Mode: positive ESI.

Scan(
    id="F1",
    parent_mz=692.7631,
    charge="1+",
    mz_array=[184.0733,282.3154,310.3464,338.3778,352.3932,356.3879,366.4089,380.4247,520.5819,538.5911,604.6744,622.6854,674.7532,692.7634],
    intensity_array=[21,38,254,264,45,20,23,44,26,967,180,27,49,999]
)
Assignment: Formula candidates: C47H98NO+ 0.86. If right, neutral C47H97NO, [M+H]+. If C47H98NO+: assigned ions: 674.7532 C47H96N+, 604.6744 C42H86N+, 538.5911 C36H76NO+, 380.4247 C26H54N+, 352.3932 C24H50N+, 338.3778 C23H48N+, 310.3464 C21H44N+. RT 77.2 min.

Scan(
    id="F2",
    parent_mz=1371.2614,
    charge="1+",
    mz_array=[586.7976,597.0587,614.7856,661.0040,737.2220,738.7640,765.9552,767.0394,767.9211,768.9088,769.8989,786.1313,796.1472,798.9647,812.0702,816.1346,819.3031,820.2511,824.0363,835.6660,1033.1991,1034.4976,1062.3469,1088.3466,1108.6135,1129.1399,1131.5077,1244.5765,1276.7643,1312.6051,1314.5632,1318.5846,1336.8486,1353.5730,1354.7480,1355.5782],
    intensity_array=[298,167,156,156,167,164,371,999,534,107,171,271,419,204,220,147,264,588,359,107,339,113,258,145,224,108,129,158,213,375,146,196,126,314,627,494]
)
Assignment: Ion formula probably C94H164NO4+. This ion alone may not settle the call. Much of the strong signal is not assigned to this ion. RT 73.5 min.

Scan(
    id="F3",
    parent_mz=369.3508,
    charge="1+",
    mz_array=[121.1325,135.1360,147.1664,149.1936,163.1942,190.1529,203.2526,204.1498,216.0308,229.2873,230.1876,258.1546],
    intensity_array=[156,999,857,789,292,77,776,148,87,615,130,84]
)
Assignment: Composition C27H45+; not identified further. A better scan would help confirm this. Much of the strong signal is not assigned to this ion. RT 72.3 min.

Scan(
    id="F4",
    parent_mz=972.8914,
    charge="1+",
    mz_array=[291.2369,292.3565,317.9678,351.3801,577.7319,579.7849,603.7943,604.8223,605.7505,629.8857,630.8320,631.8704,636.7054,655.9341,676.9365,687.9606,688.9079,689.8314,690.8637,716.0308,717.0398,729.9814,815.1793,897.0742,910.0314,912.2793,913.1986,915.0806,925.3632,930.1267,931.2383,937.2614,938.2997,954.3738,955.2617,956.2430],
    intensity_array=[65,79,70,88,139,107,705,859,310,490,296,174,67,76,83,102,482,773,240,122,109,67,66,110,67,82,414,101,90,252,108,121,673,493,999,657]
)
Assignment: Ion formula probably C62H118NO6+. RT 71.6 min.

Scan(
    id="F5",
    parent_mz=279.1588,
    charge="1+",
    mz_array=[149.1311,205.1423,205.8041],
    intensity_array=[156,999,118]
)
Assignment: Ion formula probably C16H23O4+. RT 74.9 min.

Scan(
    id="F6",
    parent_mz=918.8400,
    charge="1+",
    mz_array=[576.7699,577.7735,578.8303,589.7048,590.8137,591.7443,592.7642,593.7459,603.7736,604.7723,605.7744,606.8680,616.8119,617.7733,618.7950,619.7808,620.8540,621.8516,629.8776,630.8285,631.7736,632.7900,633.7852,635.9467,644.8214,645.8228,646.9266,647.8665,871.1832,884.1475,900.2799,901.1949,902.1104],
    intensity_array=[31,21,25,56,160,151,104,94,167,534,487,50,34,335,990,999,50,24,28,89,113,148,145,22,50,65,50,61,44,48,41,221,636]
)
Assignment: Composition C58H112NO6+; not identified further. A better scan would help confirm this. RT 71.9 min.

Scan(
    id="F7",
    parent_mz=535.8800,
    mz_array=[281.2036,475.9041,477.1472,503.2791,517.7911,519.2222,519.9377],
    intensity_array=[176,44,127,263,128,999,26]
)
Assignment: Reads as siloxane background ion. A better scan would help confirm this. Confidence 0.93. RT 74.3 min.

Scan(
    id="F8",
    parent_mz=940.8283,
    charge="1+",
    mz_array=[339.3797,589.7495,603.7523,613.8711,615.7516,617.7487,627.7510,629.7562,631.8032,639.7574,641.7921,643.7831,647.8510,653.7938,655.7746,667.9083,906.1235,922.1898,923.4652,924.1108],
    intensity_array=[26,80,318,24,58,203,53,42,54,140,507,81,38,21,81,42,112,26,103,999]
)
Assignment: Ion formula probably C60H110NO6+. Much of the strong signal is not assigned to this ion. RT 71.6 min.

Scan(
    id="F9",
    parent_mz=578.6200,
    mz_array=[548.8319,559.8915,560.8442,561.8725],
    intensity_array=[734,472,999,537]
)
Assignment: Ion formula probably C39H80NO+. A better scan would help confirm this. RT 71.9 min.

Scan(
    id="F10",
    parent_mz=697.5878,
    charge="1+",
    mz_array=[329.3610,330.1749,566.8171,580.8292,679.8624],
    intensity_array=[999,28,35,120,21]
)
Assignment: Composition C47H78NaO2+; not identified further. A better scan would help confirm this. Much of the strong signal is not assigned to this ion. RT 73.0 min.

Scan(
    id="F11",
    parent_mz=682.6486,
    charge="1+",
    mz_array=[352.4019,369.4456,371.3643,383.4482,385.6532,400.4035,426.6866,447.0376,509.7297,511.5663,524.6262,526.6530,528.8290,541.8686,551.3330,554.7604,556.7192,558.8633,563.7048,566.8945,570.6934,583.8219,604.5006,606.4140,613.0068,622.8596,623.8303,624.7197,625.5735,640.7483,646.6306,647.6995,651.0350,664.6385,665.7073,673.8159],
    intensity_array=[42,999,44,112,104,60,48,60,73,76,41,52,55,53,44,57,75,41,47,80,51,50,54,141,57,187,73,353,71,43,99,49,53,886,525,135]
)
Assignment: Ion formula probably C46H84NO2+. RT 73.9 min.

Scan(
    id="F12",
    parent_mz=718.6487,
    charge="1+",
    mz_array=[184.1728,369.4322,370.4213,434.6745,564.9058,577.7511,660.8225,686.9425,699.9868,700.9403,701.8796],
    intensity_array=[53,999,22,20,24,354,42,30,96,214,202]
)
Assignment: Ion formula probably C49H84NO2+. A better scan would help confirm this. Much of the strong signal is not assigned to this ion. RT 73.0 min.

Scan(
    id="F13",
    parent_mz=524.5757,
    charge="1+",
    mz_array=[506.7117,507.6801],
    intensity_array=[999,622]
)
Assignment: Reads as inorganic or metal-containing ion. Confidence 0.80. RT 78.1 min.

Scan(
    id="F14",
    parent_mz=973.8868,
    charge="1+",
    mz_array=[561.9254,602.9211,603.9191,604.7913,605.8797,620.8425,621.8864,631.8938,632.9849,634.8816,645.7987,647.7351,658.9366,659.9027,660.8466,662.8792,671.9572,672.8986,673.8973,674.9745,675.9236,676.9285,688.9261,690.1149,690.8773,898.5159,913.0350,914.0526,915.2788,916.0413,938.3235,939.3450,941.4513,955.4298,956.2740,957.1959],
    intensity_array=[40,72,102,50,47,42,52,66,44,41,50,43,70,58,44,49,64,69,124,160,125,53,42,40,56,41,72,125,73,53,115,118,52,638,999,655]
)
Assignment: Ion formula probably C61H117N2O6+. This ion alone may not settle the call. Much of the strong signal is not assigned to this ion. RT 72.7 min.

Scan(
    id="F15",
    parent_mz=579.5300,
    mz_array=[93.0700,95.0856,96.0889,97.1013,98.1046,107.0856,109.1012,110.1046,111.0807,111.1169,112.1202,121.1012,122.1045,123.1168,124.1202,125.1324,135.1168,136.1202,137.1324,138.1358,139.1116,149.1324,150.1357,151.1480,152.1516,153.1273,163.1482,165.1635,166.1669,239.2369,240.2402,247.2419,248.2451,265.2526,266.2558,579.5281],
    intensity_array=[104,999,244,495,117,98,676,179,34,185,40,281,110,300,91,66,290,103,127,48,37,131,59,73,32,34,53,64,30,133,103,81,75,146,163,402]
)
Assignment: Small ions: 165.1635 C12H21+, 163.1482 C12H19+, 151.1480 C11H19+, 149.1324 C11H17+, 137.1324 C10H17+, 135.1168 C10H15+, 125.1324 C9H17+, 123.1168 C9H15+, 121.1012 C9H13+, 111.1169 C8H15+, 109.1012 C8H13+, 107.0856 C8H11+, 97.1013 C7H13+, 95.0856 C7H11+, 93.0700 C7H9+. Formula candidates: C37H71O4+ 0.10. RT 71.6 min.

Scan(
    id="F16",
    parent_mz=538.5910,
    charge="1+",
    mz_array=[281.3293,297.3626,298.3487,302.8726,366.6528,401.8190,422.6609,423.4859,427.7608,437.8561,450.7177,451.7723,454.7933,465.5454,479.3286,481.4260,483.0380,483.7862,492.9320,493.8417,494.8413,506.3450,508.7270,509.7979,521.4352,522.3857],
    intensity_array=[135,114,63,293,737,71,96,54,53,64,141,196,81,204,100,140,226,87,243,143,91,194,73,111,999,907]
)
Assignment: Ion formula probably C36H76NO+. A better scan would help confirm this. RT 72.5 min.

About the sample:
Organism or sample type: Homo sapiens
MS platform: LTQ Orbitrap Velos
Study design: Lipidomics of primary human airway epithelial cells infected with icMERS-CoV or mock-infected, sampled over a 0-48 h time course. The study asks how the host lipid profile changes during coronavirus infection.
This injection: method: lipidomics LC-MS/MS positive mode, HSS T3 column, LTQ Orbitrap Velos; material: primary human airway epithelial cells; treatment: icMERS-CoV infection; time: 0 h
Dataset: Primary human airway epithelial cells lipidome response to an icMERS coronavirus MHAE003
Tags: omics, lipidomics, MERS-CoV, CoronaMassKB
